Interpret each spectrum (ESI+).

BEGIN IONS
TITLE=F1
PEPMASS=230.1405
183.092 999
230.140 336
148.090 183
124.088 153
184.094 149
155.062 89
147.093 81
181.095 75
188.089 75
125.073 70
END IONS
Ion formula probably C12H16N5+. This spectrum alone may not be enough to confirm it. Retention 551 s.

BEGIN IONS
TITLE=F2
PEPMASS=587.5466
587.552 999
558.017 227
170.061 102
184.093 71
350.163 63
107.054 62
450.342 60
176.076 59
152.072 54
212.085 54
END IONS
Composition C36H72N2NaO2+; not identified further. Another ion of the same compound would help confirm this. Retention 547 s.

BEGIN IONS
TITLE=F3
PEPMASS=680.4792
495.266 999 C30H40O4P+
551.328 885 C34H48O4P+
607.390 617 C38H56O4P+ (loss of C4H11N)
496.269 305
552.331 304
663.453 264 C42H64O4P+ (loss of NH3)
608.393 250
439.203 233 C26H32O4P+
664.456 127
440.209 63
END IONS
Likely Tris(2,4-di-tert-butylphenyl)phosphate, CC(C)(C)c1ccc(OP(=O)(Oc2ccc(C(C)(C)C)cc2C(C)(C)C)Oc2ccc(C(C)(C)C)cc2C(C)(C)C)c(C(C)(C)C)c1 (C42H63O4P, [M+NH4]+). Likely class: Organic phosphoric acids and derivatives. Retention 587 s.
Chance of each structure for C42H63O4P [M+NH4]+: Tris(2,4-di-tert-butylphenyl)phosphate, CC(C)(C)c1ccc(OP(=O)(Oc2ccc(C(C)(C)C)cc2C(C)(C)C)Oc2ccc(C(C)(C)C)cc2C(C)(C)C)c(C(C)(C)C)c1: 80%; other: 20%

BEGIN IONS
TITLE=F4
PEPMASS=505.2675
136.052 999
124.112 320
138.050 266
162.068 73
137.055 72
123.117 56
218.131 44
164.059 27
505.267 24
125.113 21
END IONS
By mass alone: 124.112 C8H14N+, 123.117 C9H15+. Formula: undetermined. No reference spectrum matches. Retention 558 s.

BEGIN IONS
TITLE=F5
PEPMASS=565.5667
310.311 999 C20H40NO+
282.280 799 C18H36NO+
299.306 267 C18H39N2O+
311.315 246
281.296 144 C18H37N2+
327.339 140 C20H43N2O+
309.326 125 C20H41N2+
283.276 113
211.081 50
272.207 41
END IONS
[M+H]+ of C36H72N2O2; probably N-[2-(hexadecanoylamino)ethyl]octadecanamide, CCCCCCCCCCCCCCCCCC(=O)NCCNC(=O)CCCCCCCCCCCCCCC or a near isomer. Retention 614 s.
Chance of each structure for C36H72N2O2 [M+H]+: N-[2-(hexadecanoylamino)ethyl]octadecanamide, CCCCCCCCCCCCCCCCCC(=O)NCCNC(=O)CCCCCCCCCCCCCCC: 72%; other: 28%

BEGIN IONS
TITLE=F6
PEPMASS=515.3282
403.202 999 C23H32O4P+
347.141 907 C19H24O4P+
291.078 389 C15H16O4P+
404.208 243
459.263 227
348.144 150
292.078 110
132.104 72
197.038 66
460.260 64
END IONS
C31H48O4P+; most likely C31H47O4P as [M+H]+. No structure assigned. Retention 617 s.
Chance of each structure for C31H47O4P [M+H]+: CC(=O)CP(=O)(Oc1ccc(C(C)(C)C)cc1C(C)(C)C)Oc1ccc(C(C)(C)C)cc1C(C)(C)C (in silico): 6%; CC(C)(C)c1cc2c(c(C(C)(C)C)c1)OP(=O)(O)Oc1c(cc(C(C)(C)C)cc1C(C)(C)C)CCC2: 6%; other: 88%

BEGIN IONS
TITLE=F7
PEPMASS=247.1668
124.087 999 C6H10N3+
231.162 300
148.086 247
230.153 138
125.090 103
245.093 100
154.076 75
149.083 44 C7H9N4+ (loss of C5H10N2)
203.125 44
181.095 38
END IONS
Composition C12H19N6+; not identified further. A better scan would help confirm this. Retention 558 s.

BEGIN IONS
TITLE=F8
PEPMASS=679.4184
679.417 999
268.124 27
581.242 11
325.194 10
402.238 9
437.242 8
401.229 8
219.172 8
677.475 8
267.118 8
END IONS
Composition C39H60NaO8+; not identified further. Another ion of the same compound would help confirm this. Retention 563 s.

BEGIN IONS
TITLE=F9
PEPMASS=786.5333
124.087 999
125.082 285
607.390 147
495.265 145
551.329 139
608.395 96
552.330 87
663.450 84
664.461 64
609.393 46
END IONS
By mass alone: 125.082 C5H9N4+, 124.087 C6H10N3+. Formula: undetermined. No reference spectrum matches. Retention 588 s.

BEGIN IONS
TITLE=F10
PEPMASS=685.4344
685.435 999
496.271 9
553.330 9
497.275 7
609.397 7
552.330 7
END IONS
Ion formula probably C42H63NaO4P+. Another ion of the same compound would help confirm this. Retention 586 s.

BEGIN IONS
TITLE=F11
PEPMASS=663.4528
551.331 999 C34H48O4P+
495.268 760 C30H40O4P+
607.393 735 C38H56O4P+ (loss of C4H8)
663.452 548 C42H64O4P+ precursor
552.333 347
608.394 243
439.201 221 C26H32O4P+
496.270 189
299.302 87
609.404 77 C38H58O4P+ (loss of C4H6)
END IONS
Likely Tris(2,4-di-tert-butylphenyl)phosphate, CC(C)(C)c1ccc(OP(=O)(Oc2ccc(C(C)(C)C)cc2C(C)(C)C)Oc2ccc(C(C)(C)C)cc2C(C)(C)C)c(C(C)(C)C)c1 (C42H63O4P, [M+H]+). Likely class: Organic phosphoric acids and derivatives. Retention 632 s.
Chance of each structure for C42H63O4P [M+H]+: Tris(2,4-di-tert-butylphenyl)phosphate, CC(C)(C)c1ccc(OP(=O)(Oc2ccc(C(C)(C)C)cc2C(C)(C)C)Oc2ccc(C(C)(C)C)cc2C(C)(C)C)c(C(C)(C)C)c1: 80%; other: 20%

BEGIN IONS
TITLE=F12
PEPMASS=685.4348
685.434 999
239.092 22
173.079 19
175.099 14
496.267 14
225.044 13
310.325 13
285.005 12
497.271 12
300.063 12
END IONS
Ion formula probably C42H63NaO4P+. Another ion of the same compound would help confirm this. Retention 617 s.

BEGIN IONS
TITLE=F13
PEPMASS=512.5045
256.264 999 C16H34NO+
283.264 683 C18H35O2+
512.501 374 C32H66NO3+ precursor
274.273 155
284.265 120
257.267 98
311.296 38
258.270 36
123.120 31
228.225 29
END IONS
Composition C32H66NO3+; not identified further. A better scan would help confirm this. Retention 556 s.

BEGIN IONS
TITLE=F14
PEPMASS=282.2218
282.221 999 C20H28N+ precursor
134.096 662 C9H12N+
211.136 167 C15H17N+•
210.126 95
212.138 83
135.100 79
193.131 35
136.107 32
150.129 26
280.240 26
END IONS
C20H28N+; most likely C20H27N as [M+H]+. No structure assigned. A better scan would help confirm this. Retention 591 s.
Chance of each structure for C20H27N [M+H]+: N-phenyl-4-(2,4,4-trimethylpentan-2-yl)aniline, CC(C)(C)CC(C)(C)c1ccc(Nc2ccccc2)cc1: 17%; DBDPA, CC(C)(C)c1ccc(Nc2ccc(C(C)(C)C)cc2)cc1: 13%; N-butan-2-yl-2,4,6-trimethyl-N-(4-methylphenyl)aniline, CCC(C)N(c1ccc(C)cc1)c1c(C)cc(C)cc1C: 4%; other: 66%

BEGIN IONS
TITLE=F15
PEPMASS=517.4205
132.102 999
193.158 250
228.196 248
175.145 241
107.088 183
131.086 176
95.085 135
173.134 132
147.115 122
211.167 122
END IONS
By mass alone: 132.102 C6H14NO2+, 131.086 C10H11+, 95.085 C7H11+. Formula: undetermined. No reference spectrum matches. Retention 621 s.

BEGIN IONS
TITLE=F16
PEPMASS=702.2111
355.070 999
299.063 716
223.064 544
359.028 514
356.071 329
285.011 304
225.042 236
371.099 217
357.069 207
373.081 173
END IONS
Likely siloxane background ion. Retention 634 s.

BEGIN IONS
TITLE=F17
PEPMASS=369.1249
369.125 999 C21H22O4P+ precursor
166.078 509 C13H10+•
261.068 403 C14H14O3P+
279.078 247 C14H16O4P+ (loss of C7H6)
165.070 239 C13H9+
181.101 135 C14H13+
243.058 121
256.123 99
167.081 90
179.084 90
END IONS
C21H22O4P+; most likely C21H21O4P as [M+H]+. No structure assigned. Retention 542 s.
Chance of each structure for C21H21O4P [M+H]+: Tri-o-tolyl phosphate, Cc1ccccc1OP(=O)(Oc1ccccc1C)Oc1ccccc1C: 21%; Tris(4-methylphenyl) phosphate, Cc1ccc(OP(=O)(Oc2ccc(C)cc2)Oc2ccc(C)cc2)cc1: 15%; Tri-m-Tolyl Phosphate, Cc1cccc(OP(=O)(Oc2cccc(C)c2)Oc2cccc(C)c2)c1: 11%; Cc1ccc(OP(=O)(Oc2cccc(C)c2)Oc2cccc(C)c2)cc1: 3%; other: 50%

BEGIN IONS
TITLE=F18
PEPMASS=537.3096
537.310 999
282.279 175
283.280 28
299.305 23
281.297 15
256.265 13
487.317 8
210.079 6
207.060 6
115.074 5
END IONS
Ion formula probably C31H47NaO4P+. Another ion of the same compound would help confirm this. Retention 617 s.

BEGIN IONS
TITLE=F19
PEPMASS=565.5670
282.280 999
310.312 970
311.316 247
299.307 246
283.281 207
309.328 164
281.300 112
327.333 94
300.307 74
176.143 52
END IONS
Composition C36H73N2O2+; not identified further. A better scan would help confirm this. Retention 554 s.

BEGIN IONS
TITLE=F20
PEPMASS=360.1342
185.070 999 C11H9N2O+
314.131 518
213.066 371 C12H9N2O2+
167.061 170 C11H7N2+
214.068 129
186.076 117
315.130 94
296.118 82 C20H14N3+ (loss of CH2O2 + H2O)
195.050 41
169.077 40
END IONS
[M+H]+ of C21H17N3O3; best candidate, uncertain: O=C(NC(Cc1ccccc1)C(=O)O)c1nccc2c1[nH]c1ccccc12. A better scan would help confirm this. Retention 573 s.
Chance of each structure for C21H17N3O3 [M+H]+: O=C(NC(Cc1ccccc1)C(=O)O)c1nccc2c1[nH]c1ccccc12: 69%; other: 31%

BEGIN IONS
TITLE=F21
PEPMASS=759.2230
391.108 999
392.107 191
215.083 109
344.178 102
154.100 89
369.126 85
217.123 70 C14H17O2+
130.067 54
207.117 52 C16H15+
757.375 52
END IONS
[2M+Na]+ of C21H21O4P; a weak lead is Cc1ccc(OP(=O)(Oc2cccc(C)c2)Oc2ccccc2C)cc1 or something close to it. Another ion of the same compound would help confirm this. Retention 543 s.

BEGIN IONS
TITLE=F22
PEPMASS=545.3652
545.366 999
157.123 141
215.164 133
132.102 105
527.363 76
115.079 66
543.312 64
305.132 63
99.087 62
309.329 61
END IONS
Ion formula probably C27H54NaO9+. Another ion of the same compound would help confirm this. Retention 611 s.

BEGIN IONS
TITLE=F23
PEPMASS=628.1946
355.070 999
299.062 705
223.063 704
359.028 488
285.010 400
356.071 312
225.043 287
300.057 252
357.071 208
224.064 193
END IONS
Likely siloxane background ion. Retention 609 s.

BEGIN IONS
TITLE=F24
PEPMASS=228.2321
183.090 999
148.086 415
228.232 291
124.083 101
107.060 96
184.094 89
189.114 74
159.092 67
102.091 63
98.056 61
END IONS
Formula: undetermined. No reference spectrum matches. Retention 555 s.

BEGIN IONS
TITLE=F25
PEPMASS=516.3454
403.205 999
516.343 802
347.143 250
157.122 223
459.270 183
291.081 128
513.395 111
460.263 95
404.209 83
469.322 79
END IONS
By mass alone: 157.122 C9H17O2+. Formula: undetermined. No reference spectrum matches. Retention 599 s.

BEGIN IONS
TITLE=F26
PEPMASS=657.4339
323.185 999 C18H27O5+
267.123 919 C14H19O5+
415.174 272 C23H27O7+
268.125 257
324.188 203
219.174 190 C15H23O+
163.112 175 C11H15O+
527.298 172 C31H43O7+
471.240 147 C27H35O7+
433.185 100 C23H29O8+
END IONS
[M+H]+ of C39H60O8; best candidate, uncertain: CC(C)(C)c1cc(CCC(=O)OCC(CO)(CO)COC(=O)CCc2cc(C(C)(C)C)c(O)c(C(C)(C)C)c2)cc(C(C)(C)C)c1O. Likely class: Benzene and substituted derivatives. Retention 564 s.
Chance of each structure for C39H60O8 [M+H]+: CC(C)(C)c1cc(CCC(=O)OCC(CO)(CO)COC(=O)CCc2cc(C(C)(C)C)c(O)c(C(C)(C)C)c2)cc(C(C)(C)C)c1O: 64%; CC(C)(C)c1cc(CCC(=O)OCC(C)(COC(=O)CCc2cc(C(C)(C)C)c(O)c(C(C)(C)C)c2)C(O)O)cc(C(C)(C)C)c1O: 7%; other: 29%

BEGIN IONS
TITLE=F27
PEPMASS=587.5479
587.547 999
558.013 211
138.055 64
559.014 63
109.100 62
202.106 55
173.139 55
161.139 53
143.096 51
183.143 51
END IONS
Composition C36H72N2NaO2+; not identified further. Another ion of the same compound would help confirm this. Retention 634 s.

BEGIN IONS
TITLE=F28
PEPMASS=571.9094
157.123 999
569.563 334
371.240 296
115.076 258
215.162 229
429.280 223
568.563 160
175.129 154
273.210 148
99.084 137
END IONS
By mass alone: 157.123 C9H17O2+, 115.076 C6H11O2+. Formula: undetermined. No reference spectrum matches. Retention 627 s.

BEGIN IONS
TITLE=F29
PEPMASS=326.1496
185.071 999 C11H9N2O+
213.066 494 C12H9N2O2+
280.144 459 C17H18N3O+ (loss of CH2O2)
167.058 198 C8H9NO3+•
281.154 88
186.077 85
195.059 81
214.065 45
197.098 38
262.132 38
END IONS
[M+H]+ of C18H19N3O3; a weak lead is CC(C)CC(NC(=O)c1cc2c(cn1)[nH]c1ccccc12)C(=O)O or something close to it. Likely class: Carboxylic acids and derivatives. Retention 537 s.
Chance of each structure for C18H19N3O3 [M+H]+: CC(C)CC(NC(=O)c1cc2c(cn1)[nH]c1ccccc12)C(=O)O: 51%; CCC(C)C(NC(=O)c1cc2c(cn1)[nH]c1ccccc12)C(=O)O: 7%; other: 42%

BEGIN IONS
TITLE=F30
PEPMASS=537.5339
282.279 999 C18H36NO+
283.283 197
299.306 137 C18H39N2O+
281.296 129 C18H37N2+
300.306 28
284.286 19
310.316 19
254.261 13
256.270 11
END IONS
[M+H]+ of C34H68N2O2; a weak lead is N-[2-(hexadecanoylamino)ethyl]hexadecanamide, CCCCCCCCCCCCCCCC(=O)NCCNC(=O)CCCCCCCCCCCCCCC or something close to it. Retention 630 s.
Chance of each structure for C34H68N2O2 [M+H]+: N-[2-(hexadecanoylamino)ethyl]hexadecanamide, CCCCCCCCCCCCCCCC(=O)NCCNC(=O)CCCCCCCCCCCCCCC: 68%; other: 32%

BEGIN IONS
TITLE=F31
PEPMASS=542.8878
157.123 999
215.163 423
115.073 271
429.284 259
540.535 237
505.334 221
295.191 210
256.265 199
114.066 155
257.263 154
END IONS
By mass alone: 157.123 C9H17O2+, 114.066 C4H8N3O+. Formula: undetermined. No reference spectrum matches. Retention 612 s.

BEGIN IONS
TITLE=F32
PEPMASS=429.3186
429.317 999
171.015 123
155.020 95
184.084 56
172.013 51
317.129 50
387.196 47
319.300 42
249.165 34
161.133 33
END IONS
By mass alone: 161.133 C12H17+. Formula: undetermined. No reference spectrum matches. Retention 561 s.

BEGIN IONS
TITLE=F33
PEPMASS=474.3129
362.186 999 C20H29NO3P+
306.125 755 C16H21NO3P+
250.063 555 C12H13NO3P+
363.190 255
418.252 218 C24H37NO3P+ (loss of C4H8)
307.131 132
251.067 60
403.203 52
174.035 41
347.137 41
END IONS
Ion formula probably C28H45NO3P+. Retention 597 s.
Chance of each structure for C28H44NO3P [M+H]+: CC(C)(C)c1ccc(OP(N)(=O)Oc2ccc(C(C)(C)C)cc2C(C)(C)C)c(C(C)(C)C)c1 (in silico): 18%; other: 82%

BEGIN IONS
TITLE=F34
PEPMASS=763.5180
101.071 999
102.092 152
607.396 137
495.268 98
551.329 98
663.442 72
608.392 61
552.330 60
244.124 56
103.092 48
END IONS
By mass alone: 102.092 C5H12NO+, 101.071 C4H9N2O+. Formula: undetermined. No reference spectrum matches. Retention 583 s.

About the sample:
MS platform: maXis
Study design: Monocultures and cocultures of the skin bacteria Cutibacterium acnes and Staphylococcus aureus were grown anaerobically in BHI medium with XAD16 resin. The study asks how coculture changes the secreted metabolite profile compared with monocultures and medium controls.
Medium: BHI with XAD16
Extract: methanol-water (4:1)
Run type: medium control
Method: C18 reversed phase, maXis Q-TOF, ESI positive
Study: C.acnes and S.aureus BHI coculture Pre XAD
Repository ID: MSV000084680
